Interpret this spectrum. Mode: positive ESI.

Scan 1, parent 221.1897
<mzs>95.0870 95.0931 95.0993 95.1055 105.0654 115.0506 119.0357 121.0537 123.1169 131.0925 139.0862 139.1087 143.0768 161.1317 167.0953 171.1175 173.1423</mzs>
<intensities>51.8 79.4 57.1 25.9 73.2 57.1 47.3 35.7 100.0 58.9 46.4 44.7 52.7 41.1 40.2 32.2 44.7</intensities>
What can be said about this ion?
Ion formula probably C15H25O+. Much of the strong signal is not assigned to this ion. It comes off at 4.5 min.

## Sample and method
Species named by the depositors: Fungi
Instrument: micrOTOF
Preparation in this study: Crude extracts of fungal pure cultures analysed by UPLC-HR-ESI-MS/MS on a micrOTOF instrument.
Method: UPLC-HR-ESI-MS/MS micrOTOF
Material: crude extract of pure culture
Setting: root endosphere of plants, Europe
Study: Metabolomics-based chemotaxonomy of root endophytic fungi - UPLC-HR-ESI-MS/MS dataset
Keywords: Endophytes, Fungi
Repository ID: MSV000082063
